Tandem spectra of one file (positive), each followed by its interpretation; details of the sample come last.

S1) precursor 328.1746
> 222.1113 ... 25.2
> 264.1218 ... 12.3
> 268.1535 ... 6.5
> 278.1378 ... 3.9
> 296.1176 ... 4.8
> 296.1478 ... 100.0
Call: Likely formula C16H25NO6 ([M+H]+, ion C16H26NO6+). It comes off at 296 s.
Annotated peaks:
- 222.1113: C12H16NO3+ loss of C4H10O3
- 264.1218: C14H18NO4+ loss of C2H8O2
- 268.1535: C14H22NO4+ loss of C2H4O2
- 296.1478: C15H22NO5+ loss of CH4O

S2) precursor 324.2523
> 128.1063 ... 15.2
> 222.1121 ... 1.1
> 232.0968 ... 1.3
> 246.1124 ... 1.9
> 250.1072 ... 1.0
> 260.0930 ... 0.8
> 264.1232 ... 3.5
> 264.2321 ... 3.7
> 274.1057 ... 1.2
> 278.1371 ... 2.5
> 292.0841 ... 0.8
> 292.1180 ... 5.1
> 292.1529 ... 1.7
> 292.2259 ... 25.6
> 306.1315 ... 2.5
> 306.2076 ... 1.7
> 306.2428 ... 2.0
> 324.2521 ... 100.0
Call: Composition C19H34NO3+; not identified further. A better scan would help confirm this. It comes off at 303 s.
Annotated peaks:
- 128.1063: C7H14NO+ loss of C12H20O2
- 292.2259: C18H30NO2+ loss of CH4O
- 324.2521: C19H34NO3+ (precursor)

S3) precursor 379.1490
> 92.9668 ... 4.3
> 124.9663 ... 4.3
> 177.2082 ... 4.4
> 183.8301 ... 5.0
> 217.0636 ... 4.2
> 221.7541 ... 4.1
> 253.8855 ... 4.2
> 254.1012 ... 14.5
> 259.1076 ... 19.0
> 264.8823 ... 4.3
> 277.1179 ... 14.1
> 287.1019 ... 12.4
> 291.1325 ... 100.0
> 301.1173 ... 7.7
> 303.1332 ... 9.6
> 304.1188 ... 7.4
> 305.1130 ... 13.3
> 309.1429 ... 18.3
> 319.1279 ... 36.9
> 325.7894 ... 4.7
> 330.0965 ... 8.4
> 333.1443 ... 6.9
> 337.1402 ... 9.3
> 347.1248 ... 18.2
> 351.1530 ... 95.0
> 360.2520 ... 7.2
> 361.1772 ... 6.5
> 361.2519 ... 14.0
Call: Mass differences fit CO to 351.1530, C2H4O2 to 319.1279. Candidate ion formulas, none certain: C18H23N2O7+ 0.88. The first would be C18H22N2O7 as [M+H]+. Under C18H23N2O7+: main product ions: 351.1530 C17H23N2O6+, 333.1443 C17H21N2O5+, 330.0965 C17H16NO6+, 319.1279 C16H19N2O5+, 309.1429 C15H21N2O5+, 305.1130 C15H17N2O5+, 303.1332 C16H19N2O4+, 301.1173 C16H17N2O4+, 291.1325 C15H19N2O4+, 287.1019 C15H15N2O4+, 277.1179 C14H17N2O4+, 254.1012 C12H16NO5+, 217.0636 C16H9O+. It comes off at 319 s.

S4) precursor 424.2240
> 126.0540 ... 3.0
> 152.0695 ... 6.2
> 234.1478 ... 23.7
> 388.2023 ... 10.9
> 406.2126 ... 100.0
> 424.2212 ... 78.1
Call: Likely formula C23H34ClNO4 ([M+H]+, ion C23H35ClNO4+). It comes off at 323 s.
Annotated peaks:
- 152.0695: C8H10NO2+
- 234.1478: C14H20NO2+ loss of C9H15ClO2
- 388.2023: C23H31ClNO2+ loss of 2 H2O
- 406.2126: C23H33ClNO3+ loss of H2O
- 424.2212: C23H35ClNO4+ (precursor)

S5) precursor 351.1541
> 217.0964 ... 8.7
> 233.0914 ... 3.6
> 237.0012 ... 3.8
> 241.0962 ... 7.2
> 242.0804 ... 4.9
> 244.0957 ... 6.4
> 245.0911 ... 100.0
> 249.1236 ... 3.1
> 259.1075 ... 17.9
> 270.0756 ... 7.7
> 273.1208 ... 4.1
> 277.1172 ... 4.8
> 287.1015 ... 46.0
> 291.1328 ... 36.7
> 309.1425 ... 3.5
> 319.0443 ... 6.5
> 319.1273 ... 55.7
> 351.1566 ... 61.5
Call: Mass differences fit CH4O to 319.1273, C2H4O2 to 291.1328. Candidate ion formulas, none certain: C17H23N2O6+ 0.63. The first would be C17H22N2O6 as [M+H]+. Under C17H23N2O6+: main product ions: 319.1273 C16H19N2O5+, 291.1328 C15H19N2O4+, 287.1015 C15H15N2O4+, 277.1172 C14H17N2O4+, 273.1208 C15H17N2O3+, 270.0756 C15H12NO4+, 259.1075 C14H15N2O3+, 245.0911 C13H13N2O3+, 244.0957 C14H14NO3+, 242.0804 C14H12NO3+, 241.0962 C14H13N2O2+, 217.0964 C12H13N2O2+. It comes off at 326 s.

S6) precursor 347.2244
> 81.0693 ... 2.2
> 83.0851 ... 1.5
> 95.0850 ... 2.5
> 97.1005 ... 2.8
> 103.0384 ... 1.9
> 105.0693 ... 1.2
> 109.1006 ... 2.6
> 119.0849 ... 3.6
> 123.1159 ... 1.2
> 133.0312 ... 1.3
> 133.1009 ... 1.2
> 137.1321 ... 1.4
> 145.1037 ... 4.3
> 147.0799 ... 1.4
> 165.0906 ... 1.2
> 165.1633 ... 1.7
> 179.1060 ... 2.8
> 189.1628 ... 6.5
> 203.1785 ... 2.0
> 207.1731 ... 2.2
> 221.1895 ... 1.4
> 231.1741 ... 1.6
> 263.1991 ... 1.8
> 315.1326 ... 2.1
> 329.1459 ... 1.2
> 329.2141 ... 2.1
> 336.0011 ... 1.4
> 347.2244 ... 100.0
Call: Candidate ion formulas, none certain: C18H35O4S+ 0.60. The first would be C18H34O4S as [M+H]+. Under C18H35O4S+: fragment formulas: 329.2141 C18H33O3S+, 263.1991 C17H27O2+, 231.1741 C16H23O+, 221.1895 C15H25O+, 207.1731 C14H23O+, 203.1785 C15H23+, 189.1628 C14H21+, 179.1060 C11H15O2+, 165.1633 C12H21+, 165.0906 C10H13O2+, 147.0799 C10H11O+, 145.1037 C8H17S+, 137.1321 C10H17+, 133.1009 C10H13+, 133.0312 C5H9O2S+, 123.1159 C9H15+, 119.0849 C9H11+, 109.1006 C8H13+, 105.0693 C8H9+, 103.0384 C4H7O3+, 97.1005 C7H13+, 95.0850 C7H11+, 83.0851 C6H11+, 81.0693 C6H9+. It comes off at 338 s.

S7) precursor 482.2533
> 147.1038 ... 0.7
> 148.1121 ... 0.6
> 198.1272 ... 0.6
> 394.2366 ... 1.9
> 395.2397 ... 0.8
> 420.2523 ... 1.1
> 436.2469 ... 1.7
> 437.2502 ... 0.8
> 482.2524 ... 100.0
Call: Best ion formula, uncertain: C28H36NO6+. It comes off at 355 s.
Annotated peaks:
- 147.1038: C10H13N+•
- 148.1121: C10H14N+
- 198.1272: C14H16N+
- 394.2366: C25H32NO3+ loss of C3H4O3
- 420.2523: C27H34NO3+ loss of CH2O3
- 436.2469: C27H34NO4+ loss of CH2O2
- 482.2524: C28H36NO6+ (precursor)

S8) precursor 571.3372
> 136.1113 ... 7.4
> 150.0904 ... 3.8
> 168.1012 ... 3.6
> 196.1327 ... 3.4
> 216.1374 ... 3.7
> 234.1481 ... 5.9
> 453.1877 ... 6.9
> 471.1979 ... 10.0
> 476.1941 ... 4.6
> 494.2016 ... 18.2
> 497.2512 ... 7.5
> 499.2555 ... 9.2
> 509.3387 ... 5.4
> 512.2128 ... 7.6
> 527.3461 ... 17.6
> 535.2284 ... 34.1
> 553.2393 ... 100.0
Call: Mass differences fit CO2 to 527.3461. Low-mass fragments fit 136.1113 C9H14N+. It comes off at 356 s.

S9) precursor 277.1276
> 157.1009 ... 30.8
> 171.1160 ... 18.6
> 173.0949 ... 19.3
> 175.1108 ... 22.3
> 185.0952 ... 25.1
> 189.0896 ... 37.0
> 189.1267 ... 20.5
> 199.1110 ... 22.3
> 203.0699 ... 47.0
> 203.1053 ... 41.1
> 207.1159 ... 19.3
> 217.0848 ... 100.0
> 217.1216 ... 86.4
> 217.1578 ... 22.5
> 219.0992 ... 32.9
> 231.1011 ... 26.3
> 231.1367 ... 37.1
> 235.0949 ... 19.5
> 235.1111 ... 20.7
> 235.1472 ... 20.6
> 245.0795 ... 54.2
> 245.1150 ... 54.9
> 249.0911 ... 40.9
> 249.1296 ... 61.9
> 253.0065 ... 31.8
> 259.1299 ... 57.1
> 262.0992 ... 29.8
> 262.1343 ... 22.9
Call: Best ion formula, uncertain: C12H21O7+. The call may need more than this one scan. It comes off at 375 s.

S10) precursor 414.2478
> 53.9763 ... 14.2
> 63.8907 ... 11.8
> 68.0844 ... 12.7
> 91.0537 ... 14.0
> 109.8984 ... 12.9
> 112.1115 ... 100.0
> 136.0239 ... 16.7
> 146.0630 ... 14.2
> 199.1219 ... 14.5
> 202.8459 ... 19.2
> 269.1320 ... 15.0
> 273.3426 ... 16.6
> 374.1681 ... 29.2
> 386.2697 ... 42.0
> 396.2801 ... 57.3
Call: Best ion formula, uncertain: C21H36NO7+. A better scan would help confirm this. It comes off at 377 s.

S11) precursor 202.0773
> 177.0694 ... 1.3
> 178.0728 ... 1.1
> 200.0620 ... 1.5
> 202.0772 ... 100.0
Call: Likely calcium adduct ion: CaC10H14N2+. It comes off at 389 s.

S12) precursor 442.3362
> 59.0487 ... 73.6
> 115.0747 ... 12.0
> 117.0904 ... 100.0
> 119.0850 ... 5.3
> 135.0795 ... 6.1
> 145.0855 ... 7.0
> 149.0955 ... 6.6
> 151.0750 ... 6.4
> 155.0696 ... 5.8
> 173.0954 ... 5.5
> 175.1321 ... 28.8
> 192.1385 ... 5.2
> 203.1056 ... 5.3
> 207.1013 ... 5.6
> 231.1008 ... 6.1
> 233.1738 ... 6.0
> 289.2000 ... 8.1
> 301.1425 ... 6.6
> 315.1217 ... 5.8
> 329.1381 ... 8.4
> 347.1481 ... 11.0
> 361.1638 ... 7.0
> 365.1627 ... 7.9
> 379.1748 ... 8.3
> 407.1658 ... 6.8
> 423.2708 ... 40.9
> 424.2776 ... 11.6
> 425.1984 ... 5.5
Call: [M+NH4]+ of C21H44O8, probably PPG (7), CC(O)COC(C)COC(C)COC(C)COC(C)COC(C)COC(C)CO. It comes off at 395 s.
Ranked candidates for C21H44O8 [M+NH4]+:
- 0.83 PPG (7), CC(O)COC(C)COC(C)COC(C)COC(C)COC(C)COC(C)CO
- 0.17 something else
Annotated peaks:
- 59.0487: C3H7O+
- 115.0747: C6H11O2+
- 117.0904: C6H13O2+
- 119.0850: C9H11+
- 135.0795: C9H11O+
- 145.0855: C7H13O3+
- 149.0955: C10H13O+
- 151.0750: C9H11O2+
- 155.0696: C8H11O3+
- 173.0954: C12H13O+
- 175.1321: C9H19O3+
- 203.1056: C13H15O2+
- 207.1013: C12H15O3+
- 233.1738: C12H25O4+

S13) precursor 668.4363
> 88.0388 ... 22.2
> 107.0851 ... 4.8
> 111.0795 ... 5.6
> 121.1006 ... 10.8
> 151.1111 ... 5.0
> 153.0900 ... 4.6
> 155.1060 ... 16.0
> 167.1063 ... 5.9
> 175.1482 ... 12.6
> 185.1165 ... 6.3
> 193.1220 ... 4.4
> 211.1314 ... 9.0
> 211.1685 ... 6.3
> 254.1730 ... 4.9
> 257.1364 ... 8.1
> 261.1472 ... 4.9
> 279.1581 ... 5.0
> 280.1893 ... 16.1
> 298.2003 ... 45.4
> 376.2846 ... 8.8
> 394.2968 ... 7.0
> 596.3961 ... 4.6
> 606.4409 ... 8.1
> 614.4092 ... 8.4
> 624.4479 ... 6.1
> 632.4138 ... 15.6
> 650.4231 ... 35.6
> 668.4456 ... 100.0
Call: Mass differences fit H2O to 650.4231, 2 H2O to 632.4138. Candidate ion formulas, none certain: C33H64N3NaO7P+ 0.71. The first would be C33H64N3O7P as [M+Na]+. Under C33H64N3NaO7P+: main product ions: 650.4231 C33H62N3NaO6P+, 254.1730 C14H24NO3+, 211.1685 C13H23O2+, 193.1220 C12H17O2+, 175.1482 C13H19+, 167.1063 C10H15O2+, 155.1060 C9H15O2+, 153.0900 C9H13O2+, 151.1111 C10H15O+, 121.1006 C9H13+, 111.0795 C7H11O+, 107.0851 C8H11+, 88.0388 C3H6NO2+. It comes off at 405 s.

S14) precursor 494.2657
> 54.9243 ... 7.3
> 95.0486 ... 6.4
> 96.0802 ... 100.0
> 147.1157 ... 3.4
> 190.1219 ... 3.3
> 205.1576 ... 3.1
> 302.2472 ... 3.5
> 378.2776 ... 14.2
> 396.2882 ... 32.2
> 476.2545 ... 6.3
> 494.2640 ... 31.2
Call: Mass differences fit H3PO4 to 396.2882. Low-mass fragments fit 96.0802 C6H10N+, 95.0486 C6H7O+. It comes off at 417 s.

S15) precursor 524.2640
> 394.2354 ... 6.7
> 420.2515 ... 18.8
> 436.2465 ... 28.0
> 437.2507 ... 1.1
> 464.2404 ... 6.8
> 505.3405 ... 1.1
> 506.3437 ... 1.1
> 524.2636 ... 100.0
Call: Best ion formula, uncertain: C30H38NO7+. It comes off at 419 s.
Annotated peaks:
- 394.2354: C25H32NO3+ loss of C5H6O4
- 420.2515: C27H34NO3+ loss of C3H4O4
- 436.2465: C27H34NO4+ loss of C3H4O3
- 464.2404: C28H34NO5+ loss of C2H4O2
- 524.2636: C30H38NO7+ (precursor)

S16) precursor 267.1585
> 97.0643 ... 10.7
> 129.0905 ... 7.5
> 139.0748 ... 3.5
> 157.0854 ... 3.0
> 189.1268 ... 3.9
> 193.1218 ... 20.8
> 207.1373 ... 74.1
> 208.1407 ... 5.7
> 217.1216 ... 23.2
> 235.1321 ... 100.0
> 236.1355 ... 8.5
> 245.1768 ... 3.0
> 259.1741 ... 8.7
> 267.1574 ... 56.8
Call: Likely formula C15H22O4 ([M+H]+, ion C15H23O4+). It comes off at 422 s.
Annotated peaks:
- 97.0643: C6H9O+ loss of C9H14O3
- 129.0905: C7H13O2+ loss of C8H10O2
- 193.1218: C12H17O2+ loss of C3H6O2
- 207.1373: C13H19O2+ loss of C2H4O2
- 217.1216: C14H17O2+ loss of CH6O2
- 235.1321: C14H19O3+ loss of CH4O
- 267.1574: C15H23O4+ (precursor)

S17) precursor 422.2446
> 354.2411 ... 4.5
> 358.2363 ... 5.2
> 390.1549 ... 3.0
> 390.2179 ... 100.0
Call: Mass differences fit CH4O to 390.2179. Candidate ion formulas, none certain: C23H37NO4P+ 0.28. It comes off at 426 s.

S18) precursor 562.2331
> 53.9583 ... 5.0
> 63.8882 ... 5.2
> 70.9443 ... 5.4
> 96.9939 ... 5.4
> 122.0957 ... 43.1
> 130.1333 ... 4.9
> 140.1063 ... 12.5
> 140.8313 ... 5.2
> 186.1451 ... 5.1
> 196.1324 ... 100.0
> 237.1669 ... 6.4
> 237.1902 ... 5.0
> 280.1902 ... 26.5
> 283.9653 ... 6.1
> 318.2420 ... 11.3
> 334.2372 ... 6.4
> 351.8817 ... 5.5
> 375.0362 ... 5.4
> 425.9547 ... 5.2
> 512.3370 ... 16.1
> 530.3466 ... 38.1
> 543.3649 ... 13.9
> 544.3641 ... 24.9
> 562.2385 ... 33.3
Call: Low-mass fragments fit 140.1063 C8H14NO+, 122.0957 C8H12N+. It comes off at 435 s.

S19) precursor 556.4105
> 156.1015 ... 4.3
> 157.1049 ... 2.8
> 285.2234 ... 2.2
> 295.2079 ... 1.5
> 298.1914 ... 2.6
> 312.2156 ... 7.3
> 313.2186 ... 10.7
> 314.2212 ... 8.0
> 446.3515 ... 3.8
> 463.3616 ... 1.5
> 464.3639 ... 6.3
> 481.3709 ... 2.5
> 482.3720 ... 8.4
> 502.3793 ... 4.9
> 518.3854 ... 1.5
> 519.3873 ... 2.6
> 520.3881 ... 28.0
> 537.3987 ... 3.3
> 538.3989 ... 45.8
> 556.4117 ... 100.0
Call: Best ion formula, uncertain: C31H56NO7+. What was isolated is the M+2 isotope of that ion. It comes off at 442 s.

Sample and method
MS platform: LTQ Orbitrap Elite
Preparation in this study: Seawater dissolved organic matter extracted by PPL solid-phase extraction; DDA LC-MS/MS in positive mode on an LTQ Orbitrap Elite.
This injection: method: positive mode DDA LC-MS/MS, LTQ Orbitrap Elite; run type: standard
Project: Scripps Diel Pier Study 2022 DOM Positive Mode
